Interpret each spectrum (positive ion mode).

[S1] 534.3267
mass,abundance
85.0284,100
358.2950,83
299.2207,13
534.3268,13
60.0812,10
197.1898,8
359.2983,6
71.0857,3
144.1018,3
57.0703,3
Losses from the precursor: C6H8O6 to 358.2950. Candidate ion formulas, none certain: C26H48NO10+ (score 0.87, explains 91%). Assuming C26H48NO10+: peaks explained: 358.2950 C20H40NO4+, 299.2207 C17H31O4+, 197.1898 C13H25O+, 85.0284 C4H5O2+. Retention 298 s.

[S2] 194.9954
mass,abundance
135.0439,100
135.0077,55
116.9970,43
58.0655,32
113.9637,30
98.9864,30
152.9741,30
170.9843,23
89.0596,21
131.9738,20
Probably not a sample metabolite as such: calcium adduct ion, CaC2H8N4O2Cl+. Confidence 0.63. Retention 316 s.

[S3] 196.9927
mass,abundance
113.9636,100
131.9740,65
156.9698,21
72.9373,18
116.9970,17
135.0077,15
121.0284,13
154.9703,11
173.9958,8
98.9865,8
Reads as inorganic or metal-containing ion. Confidence 0.80. Retention 306 s.

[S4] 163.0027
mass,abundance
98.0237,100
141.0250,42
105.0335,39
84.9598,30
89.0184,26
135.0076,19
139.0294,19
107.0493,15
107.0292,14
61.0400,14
Losses from the precursor: CO to 135.0076. By mass alone: 98.0237 C4H4NO2+. Retention 303 s.

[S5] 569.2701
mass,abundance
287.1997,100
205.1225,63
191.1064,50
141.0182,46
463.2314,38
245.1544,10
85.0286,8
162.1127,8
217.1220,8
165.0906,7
By mass alone: 162.1127 C7H16NO3+, 141.0182 C6H5O4+, 85.0286 C4H5O2+. Candidate ion formulas, none certain: C27H41N2O11+ (score 0.31, explains 91%); C30H42NaO9+ (score 0.15, explains 87%). Retention 311 s.

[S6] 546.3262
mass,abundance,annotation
85.0285,100,C4H5O2+
370.2949,55,C21H40NO4+
61.0401,15,
123.1165,10,C9H15+
81.0701,9,C6H9+
149.1323,9,C11H17+
69.0703,8,C5H9+
135.1172,8,C10H15+
448.0004,8,
311.9473,7,
Tentative composition C27H48NO10+. Confidence 0.51. Retention 305 s.

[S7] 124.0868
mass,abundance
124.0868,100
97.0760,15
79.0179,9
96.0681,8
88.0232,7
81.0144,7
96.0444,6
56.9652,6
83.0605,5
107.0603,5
The ion is C6H10N3+. Retention 312 s.

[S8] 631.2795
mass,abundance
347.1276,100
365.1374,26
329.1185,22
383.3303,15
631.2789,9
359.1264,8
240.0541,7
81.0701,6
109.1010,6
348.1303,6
By mass alone: 109.1010 C8H13+, 81.0701 C6H9+. Retention 305 s.

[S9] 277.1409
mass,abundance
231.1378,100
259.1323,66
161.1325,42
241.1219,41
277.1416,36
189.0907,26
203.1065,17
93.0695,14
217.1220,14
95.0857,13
The ion is C14H22NaO4+. This ion alone may not settle the call. Retention 299 s.

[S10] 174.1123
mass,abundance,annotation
86.0965,100,C5H12N+ (C3H4O3 lost)
156.1021,52,C8H14NO2+ (H2O lost)
128.1068,43,C7H14NO+ (CH2O2 lost)
132.9697,39,
113.9639,37,
146.0597,34,
174.1127,27,C8H16NO3+ precursor
100.0755,26,C5H10NO+ (C3H6O2 lost)
131.9741,26,
151.9385,25,
Likely formula C8H15NO3 ([M+H]+, ion C8H16NO3+). Class: Carboxylic acids and derivatives. Confidence 0.74. Retention 304 s.
Ranked candidates for C8H15NO3 [M+H]+: N-acetyl-l-leucine, CC(=O)NC(CC(C)C)C(=O)O, p=23% | N-Acetyl-allo-isoleucine, CCC(C)C(NC(C)=O)C(=O)O, p=6% | other, p=71%

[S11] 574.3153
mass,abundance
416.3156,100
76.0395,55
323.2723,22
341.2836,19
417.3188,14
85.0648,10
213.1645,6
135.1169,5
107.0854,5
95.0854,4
Candidate ion formulas, none certain: C35H44NO6+ (score 0.62, explains 94%); C27H48N3O8S+ (score 0.38, explains 100%). Assuming C35H44NO6+: peaks explained: 341.2836 C24H37O+, 323.2723 C24H35+, 213.1645 C16H21+, 135.1169 C10H15+, 107.0854 C8H11+, 95.0854 C7H11+, 85.0648 C5H9O+, 76.0395 C2H6NO2+. Retention 302 s.

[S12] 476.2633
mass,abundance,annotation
133.0647,100,C9H9O+
297.1311,42,
76.0396,20,C2H6NO2+
123.1168,9,C9H15+
95.0852,8,C7H11+
416.3129,6,
81.0701,6,C6H9+
154.0309,6,
279.1223,6,C15H19O5+
109.1006,5,C8H13+
Tentative composition C26H38NO7+. Confidence 0.53. Retention 314 s.

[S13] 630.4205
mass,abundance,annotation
383.3308,100,
401.3415,66,C27H45O2+
365.3207,26,
81.0698,19,C6H9+
135.1168,19,C10H15+
215.1794,16,C16H23+
141.0182,15,C6H5O4+
203.1797,14,C15H23+
384.3330,14,
149.1324,13,C11H17+
Likely formula C33H56O10 ([M+NH4]+, ion C33H60NO10+). Class: Steroids and steroid derivatives. Confidence 0.96. Retention 303 s.

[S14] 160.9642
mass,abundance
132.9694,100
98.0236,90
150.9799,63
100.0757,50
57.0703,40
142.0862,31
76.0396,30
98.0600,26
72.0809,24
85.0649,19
Losses from the precursor: CO to 132.9694. Retention 316 s.

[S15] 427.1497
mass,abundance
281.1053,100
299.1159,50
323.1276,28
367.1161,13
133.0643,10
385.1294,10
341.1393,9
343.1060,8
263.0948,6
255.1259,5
Candidate ion formulas, none certain: C22H23N2O7+ (score 0.78, explains 94%). The first would be C22H22N2O7 as [M+H]+. Assuming C22H23N2O7+: main product ions: 385.1294 C21H21O7+, 367.1161 C21H19O6+, 343.1060 C21H15N2O3+, 341.1393 C20H21O5+, 323.1276 C20H19O4+, 133.0643 C9H9O+. Retention 312 s.

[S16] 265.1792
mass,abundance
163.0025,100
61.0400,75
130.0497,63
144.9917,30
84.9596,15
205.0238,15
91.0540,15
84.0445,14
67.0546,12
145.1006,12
Tentative composition C16H25O3+. The call may need more than this one scan. Much of the strong signal is not assigned to this ion. Retention 300 s.

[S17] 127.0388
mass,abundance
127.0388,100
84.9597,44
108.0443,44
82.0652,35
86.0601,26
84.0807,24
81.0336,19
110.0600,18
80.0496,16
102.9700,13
Losses from the precursor: CH2O2 to 81.0336. By mass alone: 81.0336 C5H5O+. Retention 316 s.

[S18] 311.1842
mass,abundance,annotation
209.1172,100,C12H17O3+
237.1120,91,C13H17O4+ (C4H10O lost)
85.0284,30,C4H5O2+
133.0644,29,C9H9O+
61.0401,20,
153.0551,10,C8H9O3+
81.0699,9,C6H9+
255.1221,8,C13H19O5+ (C4H8 lost)
123.1170,7,C9H15+
95.0851,6,C7H11+
Likely formula C17H26O5 ([M+H]+, ion C17H27O5+). This scan alone may not settle the call. Confidence 0.81. Retention 307 s.

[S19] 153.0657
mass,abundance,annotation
153.0658,100,C7H9N2O2+ precursor
77.0129,11,C4HN2+ (C3H8O2 lost)
100.0286,4,
86.0182,3,
110.0600,3,C6H8NO+ (HNCO lost)
126.0549,3,C6H8NO2+ (HCN lost)
61.0400,3,
56.9652,3,
68.0077,3,
136.0392,3,C7H6NO2+ (NH3 lost)
Likely N1-Methyl-2-pyridone-5-carboxamide, Cn1cc(C(N)=O)ccc1=O (C7H8N2O2, [M+H]+). Confidence 0.86. Retention 311 s.
Ranked candidates for C7H8N2O2 [M+H]+: N1-Methyl-2-pyridone-5-carboxamide, Cn1cc(C(N)=O)ccc1=O, p=86% | other, p=14%

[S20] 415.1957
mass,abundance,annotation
239.1640,100,C14H23O3+
221.1538,22,C14H21O2+
85.0285,12,C4H5O2+
76.0394,12,
177.1273,10,C12H17O+
161.1326,7,C12H17+
159.1174,7,C12H15+
240.1680,7,
175.1477,7,C13H19+
119.0855,6,C9H11+
Tentative composition C18H32NaO9+. Confidence 0.77. Retention 298 s.

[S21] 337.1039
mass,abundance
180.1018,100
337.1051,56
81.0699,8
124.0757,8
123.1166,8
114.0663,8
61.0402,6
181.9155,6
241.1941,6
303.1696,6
Tentative composition C18H18NaO5+. This scan alone may not settle the call. Much of the strong signal is not assigned to this ion. Retention 303 s.

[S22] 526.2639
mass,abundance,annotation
287.1999,100,C19H27O2+
463.2324,50,C25H35O8+ (CH5NO2 lost)
191.1064,49,C12H15O2+
205.1223,48,C13H17O2+
141.0181,43,C6H5O4+
245.1533,22,C16H21O2+
217.1224,12,C14H17O2+
85.0284,12,C4H5O2+
159.0289,8,C6H7O5+
288.2029,8,
Likely formula C26H36O10 ([M+NH4]+, ion C26H40NO10+). Confidence 0.88. Retention 311 s.

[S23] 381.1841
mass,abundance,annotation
90.0371,100,C3H8NS+
161.1324,95,C12H17+
278.1566,45,C16H24NOS+
119.0160,29,C4H7O2S+
233.1365,8,C15H21S+
306.1512,6,C17H24NO2S+ (C2H5NO2 lost)
81.0699,4,C6H9+
159.1170,4,
185.1326,3,
85.0283,3,
Likely formula C19H28N2O4S ([M+H]+, ion C19H29N2O4S+). Class: Carboxylic acids and derivatives. Confidence 0.87. Retention 304 s.

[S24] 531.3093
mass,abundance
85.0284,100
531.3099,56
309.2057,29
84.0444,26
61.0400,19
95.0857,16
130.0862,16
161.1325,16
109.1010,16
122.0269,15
Candidate ion formulas, none certain: C26H47N2O7S+ (score 0.61, explains 100%). Assuming C26H47N2O7S+: fragments: 309.2057 C18H29O4+, 161.1325 C12H17+, 130.0862 C6H12NO2+, 122.0269 C3H8NO2S+, 109.1010 C8H13+, 95.0857 C7H11+, 85.0284 C4H5O2+, 84.0444 C4H6NO+. Retention 299 s.

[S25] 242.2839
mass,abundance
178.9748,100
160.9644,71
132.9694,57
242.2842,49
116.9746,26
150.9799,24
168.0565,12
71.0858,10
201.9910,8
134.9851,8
The ion is C16H36N+. Much of the strong signal is not assigned to this ion. Retention 317 s.

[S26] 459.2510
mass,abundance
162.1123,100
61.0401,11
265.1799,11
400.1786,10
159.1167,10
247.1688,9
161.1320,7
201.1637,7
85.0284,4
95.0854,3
Losses from the precursor: C3H9N to 400.1786. By mass alone: 162.1123 C7H16NO3+, 161.1320 C12H17+, 159.1167 C12H15+. Candidate ion formulas, none certain: C22H39N2O6S+ (score 0.41, explains 97%). Retention 299 s.

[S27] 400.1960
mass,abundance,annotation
161.1323,100,C12H17+
207.1378,15,C13H19O2+
141.0182,12,C6H5O4+
162.1360,6,
85.0284,5,C4H5O2+
81.0700,3,
113.0231,3,
224.1642,2,
119.0855,2,
159.0286,2,
Likely CC(C)Cc1ccc(C(C)C(=O)OC2OC(C(=O)O)C(O)C(O)C2O)cc1 or a close isomer (C19H26O8, [M+NH4]+). Class: Organooxygen compounds. Confidence 0.70. Retention 299 s.
Ranked candidates for C19H26O8 [M+NH4]+: CC(C)Cc1ccc(C(C)C(=O)OC2OC(C(=O)O)C(O)C(O)C2O)cc1, p=70% | other, p=30%

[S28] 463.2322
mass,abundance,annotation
287.1999,100,C19H27O2+
288.2029,14,
113.0595,11,C6H9O2+
125.0595,10,C7H9O2+
141.0180,9,C6H5O4+
175.1479,5,C13H19+
287.2324,4,
93.0696,4,C7H9+
191.1051,4,
95.0854,3,
Tentative composition C25H35O8+. Confidence 0.81. Retention 303 s.

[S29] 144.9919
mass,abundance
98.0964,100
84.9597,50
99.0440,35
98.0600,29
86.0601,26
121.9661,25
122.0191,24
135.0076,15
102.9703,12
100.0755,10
Unassigned. Retention 309 s.

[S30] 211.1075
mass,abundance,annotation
211.1076,100,C10H15N2O3+ precursor
70.0654,22,C4H8N+
86.0600,15,C4H8NO+
114.0549,6,C5H8NO2+ (C5H7NO lost)
98.0600,6,C5H8NO+
168.9460,4,
164.0817,1,
147.0247,1,
150.9356,1,
194.0923,1,
[M+H]+ of C10H14N2O3; a weak lead is Cyclic-Pro-hyp, O=C1C2CC(O)CN2C(=O)C2CCCN12 or something close to it. Class: Carboxylic acids and derivatives. Confidence 0.61. Retention 308 s.
Ranked candidates for C10H14N2O3 [M+H]+: Cyclic-Pro-hyp, O=C1C2CC(O)CN2C(=O)C2CCCN12, p=61% | other, p=39%

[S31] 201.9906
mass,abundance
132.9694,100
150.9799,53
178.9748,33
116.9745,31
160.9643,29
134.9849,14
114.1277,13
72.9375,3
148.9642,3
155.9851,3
Reads as inorganic or metal-containing ion. Confidence 0.80. Retention 300 s.

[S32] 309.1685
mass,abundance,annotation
135.0804,100,C9H11O+
253.1069,25,C13H17O5+ (C4H8 lost)
177.1270,20,C12H17O+
163.0751,18,C10H11O2+
85.0284,10,C4H5O2+
95.0857,9,C7H11+
161.1321,8,C12H17+
309.1694,6,C17H25O5+ precursor
93.0699,6,C7H9+
81.0700,5,C6H9+
Tentative composition C17H25O5+. The call may need more than this one scan. Confidence 0.52. Retention 305 s.

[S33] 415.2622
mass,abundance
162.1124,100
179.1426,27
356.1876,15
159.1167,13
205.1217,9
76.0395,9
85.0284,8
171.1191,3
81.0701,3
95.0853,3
Candidate ion formulas, none certain: C21H39N2O4S+ (score 0.65, explains 83%). The first would be C21H38N2O4S as [M+H]+. Assuming C21H39N2O4S+: assigned ions: 356.1876 C18H30NO4S+, 205.1217 C13H17O2+, 179.1426 C12H19O+, 162.1124 C7H16NO3+, 159.1167 C12H15+, 85.0284 C4H5O2+, 76.0395 C2H6NO2+. Retention 310 s.

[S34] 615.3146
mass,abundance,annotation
313.1513,100,
202.0837,73,C10H13NNaO2+
325.1518,31,
146.0573,9,C7H9NNaO+
615.3159,8,C33H44N4NaO6+ precursor
190.0834,7,C9H13NNaO2+
314.1544,7,
203.0868,6,
188.0676,5,C9H11NNaO2+
281.1615,4,
Likely Urobilinogen, CCC1=C(C)C(Cc2[nH]c(Cc3[nH]c(CC4NC(=O)C(C)=C4CC)c(C)c3CCC(=O)O)c(CCC(=O)O)c2C)NC1=O (C33H44N4O6, [M+Na]+). Confidence 0.74. Retention 306 s.
Ranked candidates for C33H44N4O6 [M+Na]+: Urobilinogen, CCC1=C(C)C(Cc2[nH]c(Cc3[nH]c(CC4NC(=O)C(C)=C4CC)c(C)c3CCC(=O)O)c(CCC(=O)O)c2C)NC1=O, p=74% | CCC1=C(C)C(Cc2[nH]c(Cc3[nH]c(CC4NC(=O)C(CC)=C4C)c(C)c3CCC(=O)O)c(CCC(=O)O)c2C)NC1=O, p=8% | other, p=18%

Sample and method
Organism or sample type: Homo sapiens
Instrument: Q Exactive
Sample: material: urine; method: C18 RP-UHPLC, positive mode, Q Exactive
Dataset: IIN - Seed Urine Data
